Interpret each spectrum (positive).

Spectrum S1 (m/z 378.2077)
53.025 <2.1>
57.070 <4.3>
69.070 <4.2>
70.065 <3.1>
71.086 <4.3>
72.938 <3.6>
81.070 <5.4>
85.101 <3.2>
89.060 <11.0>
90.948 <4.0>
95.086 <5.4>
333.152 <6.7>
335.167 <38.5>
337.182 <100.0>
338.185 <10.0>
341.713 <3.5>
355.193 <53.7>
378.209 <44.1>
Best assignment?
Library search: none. No formula scored well. Fragments with one fitting formula: 95.086 C7H11+, 89.060 C4H9O2+, 81.070 C6H9+. tR 419 s.

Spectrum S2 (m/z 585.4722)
67.055 <14.9> = C5H7+
69.070 <7.0> = C5H9+
81.070 <41.2> = C6H9+
83.086 <10.6> = C6H11+
93.070 <5.6> = C7H9+
95.086 <43.1> = C7H11+
97.101 <16.5> = C7H13+
109.101 <26.3> = C8H13+
119.086 <4.9> = C9H11+
121.101 <16.6> = C9H13+
123.117 <15.5> = C9H15+
135.117 <13.5> = C10H15+
147.117 <6.0> = C11H15+
149.133 <4.8> = C11H17+
161.132 <11.1> = C12H17+
173.133 <5.5> = C13H17+
217.197 <10.4>
235.206 <5.5> = C16H27O+
243.211 <5.5> = C18H27+
261.221 <23.1> = C18H29O+
279.232 <100.0> = C18H31O2+
297.242 <37.3> = C18H33O3+
Annotation?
Tentative composition C34H65O7+. tR 431 s.

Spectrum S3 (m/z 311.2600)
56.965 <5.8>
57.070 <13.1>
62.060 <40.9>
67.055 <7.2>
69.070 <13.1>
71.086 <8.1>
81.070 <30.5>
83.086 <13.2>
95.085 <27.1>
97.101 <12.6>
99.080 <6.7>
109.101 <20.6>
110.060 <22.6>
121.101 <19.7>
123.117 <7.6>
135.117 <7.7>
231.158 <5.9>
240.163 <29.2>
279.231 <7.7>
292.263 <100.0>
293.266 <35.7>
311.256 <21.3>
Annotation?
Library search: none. No formula scored well. Fragments with one fitting formula: 135.117 C10H15+, 121.101 C9H13+, 110.060 C6H8NO+, 109.101 C8H13+, 99.080 C6H11O+, 97.101 C7H13+, 95.085 C7H11+, 83.086 C6H11+, 81.070 C6H9+, 71.086 C5H11+, 69.070 C5H9+, 67.055 C5H7+, 62.060 C2H8NO+, 57.070 C4H9+. tR 424 s.

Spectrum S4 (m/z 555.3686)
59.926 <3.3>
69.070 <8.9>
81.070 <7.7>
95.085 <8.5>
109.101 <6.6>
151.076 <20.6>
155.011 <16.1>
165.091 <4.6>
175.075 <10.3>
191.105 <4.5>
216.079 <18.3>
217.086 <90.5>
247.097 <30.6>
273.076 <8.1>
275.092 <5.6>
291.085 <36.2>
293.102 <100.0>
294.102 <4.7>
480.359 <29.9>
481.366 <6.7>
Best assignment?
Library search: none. No formula scored well. Fragments with one fitting formula: 151.076 C9H11O2+, 109.101 C8H13+, 95.085 C7H11+, 81.070 C6H9+, 69.070 C5H9+. tR 419 s.

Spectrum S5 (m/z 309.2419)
67.055 <19.1> = C5H7+
69.070 <13.2> = C5H9+
71.086 <24.0> = C5H11+
79.054 <10.2> = C6H7+
81.070 <23.7> = C6H9+
93.070 <15.3> = C7H9+
95.049 <11.0> = C6H7O+
95.085 <16.8> = C7H11+
97.101 <6.4> = C7H13+
99.080 <14.9> = C6H11O+
107.085 <9.5> = C8H11+
109.101 <9.5> = C8H13+
119.085 <6.2> = C9H11+
121.101 <15.4> = C9H13+
137.096 <7.1> = C9H13O+
139.112 <8.1> = C9H15O+
151.112 <19.4> = C10H15O+
179.143 <6.1> = C12H19O+
221.153 <8.7> = C14H21O2+ (C5H12O lost)
277.216 <100.0> = C18H29O2+ (CH4O lost)
278.219 <11.0>
309.242 <26.3> = precursor
What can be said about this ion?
Likely the lipid FA 18:3;O methyl ester (C19H32O3, [M+H]+). tR 415 s.

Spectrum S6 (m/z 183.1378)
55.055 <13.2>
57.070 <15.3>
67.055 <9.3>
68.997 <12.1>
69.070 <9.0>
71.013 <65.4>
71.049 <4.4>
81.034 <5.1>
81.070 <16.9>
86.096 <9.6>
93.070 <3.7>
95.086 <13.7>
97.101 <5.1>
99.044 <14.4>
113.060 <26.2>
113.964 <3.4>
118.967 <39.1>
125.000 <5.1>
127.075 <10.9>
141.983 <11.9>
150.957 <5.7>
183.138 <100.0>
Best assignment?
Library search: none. No formula scored well. Neutral losses: C4H8 to 127.075. Fragments with one fitting formula: 127.075 C7H11O2+, 113.060 C6H9O2+, 99.044 C5H7O2+, 97.101 C7H13+, 95.086 C7H11+, 93.070 C7H9+, 81.070 C6H9+, 81.034 C5H5O+, 71.049 C4H7O+, 71.013 C3H3O2+, 69.070 C5H9+, 67.055 C5H7+, 57.070 C4H9+, 55.055 C4H7+. tR 413 s.

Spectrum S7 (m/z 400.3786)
55.055 <4.3> = C4H7+
60.045 <100.0> = C2H6NO+
67.054 <5.4> = C5H7+
69.070 <10.5> = C5H9+
81.070 <20.1> = C6H9+
83.086 <8.9> = C6H11+
85.028 <5.9> = C4H5O2+
95.086 <31.9> = C7H11+
97.101 <4.3> = C7H13+
107.086 <4.5> = C8H11+
109.101 <22.8> = C8H13+
123.044 <4.6>
137.060 <23.7>
144.138 <65.0> = C8H18NO+
147.117 <4.7> = C11H15+
163.075 <5.1>
175.075 <31.1>
177.091 <5.9>
183.138 <4.2> = C11H19O2+
282.280 <42.4> = C18H36NO+
300.289 <51.7> = C18H38NO2+
400.379 <43.6> = precursor
Best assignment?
Tentatively the lipid Cer 24:0;O2 (C24H49NO3, [M+H]+). tR 433 s.

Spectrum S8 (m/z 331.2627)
67.055 <22.5> = C5H7+
69.070 <17.3> = C5H9+
79.054 <12.0> = C6H7+
81.070 <24.3> = C6H9+
83.086 <13.3> = C6H11+
91.054 <34.4> = C7H7+
93.070 <17.9> = C7H9+
95.085 <23.5> = C7H11+
105.070 <46.6> = C8H9+
107.086 <13.3> = C8H11+
119.085 <39.3> = C9H11+
121.101 <11.8> = C9H13+
131.086 <28.7> = C10H11+
133.101 <33.7> = C10H13+
145.102 <22.0> = C11H13+
147.117 <14.0> = C11H15+
161.133 <13.8> = C12H17+
175.148 <21.0> = C13H19+
189.164 <11.5> = C14H21+
203.179 <13.4> = C15H23+
215.180 <11.3> = C16H23+
331.262 <100.0> = precursor
Identity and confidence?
Likely formula C22H34O2 ([M+H]+, ion C22H35O2+). Likely class: Fatty Acyls. tR 422 s.

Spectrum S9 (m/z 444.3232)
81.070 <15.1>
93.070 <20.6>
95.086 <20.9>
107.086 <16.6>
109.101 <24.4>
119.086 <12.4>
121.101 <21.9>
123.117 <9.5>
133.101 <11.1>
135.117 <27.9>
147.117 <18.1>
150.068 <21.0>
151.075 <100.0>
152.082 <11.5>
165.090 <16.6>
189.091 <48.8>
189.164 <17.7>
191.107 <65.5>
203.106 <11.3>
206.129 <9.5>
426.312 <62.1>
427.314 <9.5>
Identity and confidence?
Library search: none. Formula candidates: C24H47NO4P+ (97% of fragment height); C26H42N3O3+ (100% of fragment height). Top candidate: [M+H]+ of C24H46NO4P. Under C24H47NO4P+: fragments: 426.312 C24H45NO3P+, 189.164 C14H21+, 147.117 C11H15+, 135.117 C10H15+, 133.101 C10H13+, 123.117 C9H15+, 121.101 C9H13+, 119.086 C9H11+, 109.101 C8H13+, 107.086 C8H11+, 95.086 C7H11+, 93.070 C7H9+, 81.070 C6H9+. Neutral losses: H2O to 426.312. tR 416 s.

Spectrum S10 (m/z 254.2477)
55.055 <24.3> = C4H7+
57.070 <42.2> = C4H9+
67.055 <15.4> = C5H7+
69.070 <53.7> = C5H9+
71.086 <23.7> = C5H11+
81.070 <24.1> = C6H9+
83.086 <60.5> = C6H11+
95.085 <29.8> = C7H11+
97.101 <62.5> = C7H13+
100.076 <18.5> = C5H10NO+
107.085 <14.8> = C8H11+
109.101 <15.7> = C8H13+
111.117 <15.6> = C8H15+
114.091 <16.5> = C6H12NO+
121.101 <24.0> = C9H13+
123.117 <14.0> = C9H15+
135.117 <28.8> = C10H15+
149.133 <19.8>
163.148 <14.7>
219.210 <35.7> = C16H27+ (H2O + NH3 lost)
237.221 <30.9> = C16H29O+ (NH3 lost)
254.248 <100.0> = precursor
What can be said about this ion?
Likely formula C16H31NO ([M+H]+, ion C16H32NO+). tR 423 s.

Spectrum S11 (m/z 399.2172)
55.055 <2.6>
57.070 <4.1> = C4H9+
60.045 <3.4>
76.076 <3.3>
81.070 <3.7>
86.096 <6.8>
89.054 <2.5>
95.086 <5.3> = C7H11+
97.102 <2.9>
121.102 <3.2>
144.138 <3.3>
156.188 <2.8>
159.009 <100.0>
204.253 <2.6>
217.055 <3.9>
263.198 <4.4> = C15H28NaO2+
273.080 <3.5>
309.278 <20.2>
310.283 <5.1>
313.181 <62.5> = C15H30NaO3S+ (C4H6O2 lost)
399.215 <37.0> = precursor
What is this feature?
Tentative composition C19H36NaO5S+. tR 429 s.

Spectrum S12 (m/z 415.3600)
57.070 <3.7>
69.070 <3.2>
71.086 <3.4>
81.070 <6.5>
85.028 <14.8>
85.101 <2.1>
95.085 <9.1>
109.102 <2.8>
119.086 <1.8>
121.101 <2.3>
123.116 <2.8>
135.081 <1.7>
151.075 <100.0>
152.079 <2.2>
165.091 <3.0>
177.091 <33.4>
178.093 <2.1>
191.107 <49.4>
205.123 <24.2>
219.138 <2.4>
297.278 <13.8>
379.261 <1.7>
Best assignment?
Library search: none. Formula candidates: C25H51O2S+ (95% of fragment height). Fragments with one fitting formula: 95.085 C7H11+, 85.028 C4H5O2+, 81.070 C6H9+. tR 418 s.

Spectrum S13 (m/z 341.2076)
55.055 <2.6> = C4H7+
57.034 <3.2> = C3H5O+
57.070 <16.2> = C4H9+
67.055 <3.5> = C5H7+
69.070 <3.1> = C5H9+
71.086 <10.8> = C5H11+
81.070 <11.6> = C6H9+
83.086 <4.0> = C6H11+
85.101 <7.0> = C6H13+
93.070 <2.6> = C7H9+
95.085 <13.9> = C7H11+
97.101 <2.5> = C7H13+
107.086 <2.9> = C8H11+
109.101 <9.8> = C8H13+
121.102 <3.4> = C9H13+
135.117 <9.8> = C10H15+
149.132 <2.3> = C11H17+
151.075 <20.3> = C9H11O2+
161.133 <2.7> = C12H17+
191.107 <3.4> = C12H15O2+
322.262 <4.5>
341.207 <100.0> = precursor
What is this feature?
[M+H]+ of C17H28N2O5; a weak lead is Perindoprilat, CCCC(NC(C)C(=O)N1C(C(=O)O)CC2CCCCC21)C(=O)O or something close to it. This spectrum alone may not be enough to confirm it. tR 414 s.
Candidates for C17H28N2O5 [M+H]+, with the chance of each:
- Perindoprilat, CCCC(NC(C)C(=O)N1C(C(=O)O)CC2CCCCC21)C(=O)O (0.51)
- other (0.49)

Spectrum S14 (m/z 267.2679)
55.055 <19.0> = C4H7+
57.070 <17.0> = C4H9+
67.055 <40.4> = C5H7+
69.070 <29.7> = C5H9+
71.086 <17.5> = C5H11+
81.070 <83.4> = C6H9+
83.086 <46.7> = C6H11+
85.065 <4.3> = C5H9O+
93.070 <3.9>
95.086 <100.0> = C7H11+
97.101 <49.7> = C7H13+
99.080 <9.4> = C6H11O+
109.101 <46.9> = C8H13+
111.117 <16.5> = C8H15+
123.117 <27.1> = C9H15+
220.906 <17.9>
267.268 <26.4> = precursor
Best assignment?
Tentatively the lipid FOH 18:2 (C18H34O, [M+H]+). tR 422 s.

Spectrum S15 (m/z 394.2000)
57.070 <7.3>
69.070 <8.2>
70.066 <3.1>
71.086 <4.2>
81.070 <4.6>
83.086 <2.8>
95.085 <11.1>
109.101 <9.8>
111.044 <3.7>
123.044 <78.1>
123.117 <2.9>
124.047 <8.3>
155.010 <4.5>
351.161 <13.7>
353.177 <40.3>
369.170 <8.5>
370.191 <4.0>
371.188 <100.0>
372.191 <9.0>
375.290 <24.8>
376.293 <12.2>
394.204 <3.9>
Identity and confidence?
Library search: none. No formula scored well. Fragments with one fitting formula: 123.044 C7H7O2+, 109.101 C8H13+, 95.085 C7H11+, 69.070 C5H9+, 57.070 C4H9+. tR 431 s.

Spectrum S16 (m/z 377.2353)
55.018 <6.4> = C3H3O+
57.070 <28.2> = C4H9+
69.070 <1.8>
71.086 <26.6> = C5H11+
73.029 <35.2> = C3H5O2+
77.006 <6.3> = C2H5OS+
85.101 <17.0> = C6H13+
87.044 <14.0> = C4H7O2+
89.060 <3.9>
97.101 <2.0>
99.117 <1.8>
105.000 <56.5> = C3H5O2S+
119.016 <100.0> = C4H7O2S+
120.019 <2.5>
123.011 <2.4>
123.044 <4.3> = C7H7O2+
137.027 <5.6> = C4H9O3S+
163.075 <2.4>
191.037 <8.2> = C7H11O4S+
337.204 <2.3>
355.216 <5.1>
359.343 <2.3>
Best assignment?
Likely formula C19H36O5S ([M+H]+, ion C19H37O5S+). tR 429 s.

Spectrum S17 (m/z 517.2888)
52.915 <4.1>
176.992 <94.9> = C3H7NaO5P+
195.003 <33.9> = C3H9NaO6P+
251.029 <63.8> = C6H13NaO7P+
425.243 <22.2> = C21H39NaO5P+ (C3H8O3 lost)
517.288 <100.0> = precursor
What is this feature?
Tentatively the lipid LPG O-18:2 (C24H47O8P, [M+Na]+). tR 412 s.

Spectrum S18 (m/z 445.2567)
69.070 <3.4>
81.070 <17.7> = C6H9+
93.070 <4.6> = C7H9+
95.085 <11.0> = C7H11+
97.065 <15.2> = C6H9O+
105.070 <3.9>
107.086 <10.2> = C8H11+
109.065 <3.9>
109.101 <10.5> = C8H13+
121.101 <4.9> = C9H13+
135.117 <9.9> = C10H15+
147.117 <4.2> = C11H15+
149.096 <3.2>
151.075 <9.7> = C9H11O2+
177.128 <8.0> = C12H17O+
181.087 <3.3>
183.065 <8.9> = C9H11O4+
197.081 <100.0> = C10H13O4+
205.086 <3.3>
235.097 <4.6> = C13H15O4+
237.112 <4.7> = C13H17O4+
445.262 <9.5> = precursor
Which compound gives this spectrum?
Tentative composition C26H37O6+. tR 419 s.

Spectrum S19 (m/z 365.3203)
81.070 <13.9> = C6H9+
95.085 <28.1> = C7H11+
107.085 <12.1> = C8H11+
109.101 <19.3> = C8H13+
121.101 <14.2> = C9H13+
123.044 <43.7>
123.117 <12.8> = C9H15+
133.101 <13.3> = C10H13+
135.117 <14.1> = C10H15+
147.117 <11.4> = C11H15+
149.132 <13.1> = C11H17+
159.117 <21.6> = C12H15+
161.133 <22.2> = C12H17+
163.148 <18.6> = C12H19+
173.133 <9.9> = C13H17+
189.164 <12.0> = C14H21+
201.163 <19.4> = C15H21+
203.179 <10.1> = C15H23+
215.179 <12.6> = C16H23+
241.195 <9.8> = C18H25+
255.210 <11.3>
365.320 <100.0> = precursor
Best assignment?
Tentative composition C27H41+. tR 428 s.

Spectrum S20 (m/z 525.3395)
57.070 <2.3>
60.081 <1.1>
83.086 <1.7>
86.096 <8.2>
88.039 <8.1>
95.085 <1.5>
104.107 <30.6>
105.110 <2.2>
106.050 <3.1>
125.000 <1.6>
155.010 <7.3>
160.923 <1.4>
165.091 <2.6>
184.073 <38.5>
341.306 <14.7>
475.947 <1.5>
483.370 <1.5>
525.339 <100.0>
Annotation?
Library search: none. No formula scored well. Fragments with one fitting formula: 106.050 C3H8NO3+, 104.107 C5H14NO+, 88.039 C3H6NO2+, 86.096 C5H12N+, 57.070 C4H9+. Possible markers: 104.107 (choline). tR 428 s.

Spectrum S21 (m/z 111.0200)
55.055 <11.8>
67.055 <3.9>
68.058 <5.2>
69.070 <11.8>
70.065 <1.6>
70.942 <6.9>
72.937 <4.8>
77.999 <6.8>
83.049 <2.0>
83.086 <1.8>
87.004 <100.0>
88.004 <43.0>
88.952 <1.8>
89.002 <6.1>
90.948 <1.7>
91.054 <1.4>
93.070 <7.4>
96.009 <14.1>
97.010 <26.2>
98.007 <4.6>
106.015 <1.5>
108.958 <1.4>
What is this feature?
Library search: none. No formula scored well. tR 424 s.

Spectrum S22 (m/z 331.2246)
67.055 <6.2> = C5H7+
81.070 <17.0> = C6H9+
91.054 <21.5> = C7H7+
93.070 <7.7> = C7H9+
95.085 <8.5> = C7H11+
97.101 <5.2> = C7H13+
107.086 <5.9> = C8H11+
109.034 <4.3>
109.101 <14.0> = C8H13+
119.085 <5.3> = C9H11+
121.101 <8.3> = C9H13+
122.951 <4.4>
123.117 <6.2> = C9H15+
133.101 <15.5> = C10H13+
145.101 <6.1> = C11H13+
161.133 <5.1> = C12H17+
215.179 <4.9> = C16H23+
219.137 <5.0>
222.152 <6.5>
231.158 <4.7>
239.156 <7.4>
331.224 <100.0> = precursor
What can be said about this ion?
Tentatively the lipid FA 18:3;O methyl ester (C19H32O3, [M+Na]+). This ion alone may not settle the call. tR 418 s.

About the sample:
Sample origin: Homo sapiens
Instrument: Q Exactive
Preparation in this study: Fecal samples resuspended in 5 or 50 percent ACN or MeOH; Q Exactive LC-MS/MS.
Extract: 50% acetonitrile
Material: feces
Study: Fecal characterization test dataset
Keywords: feces
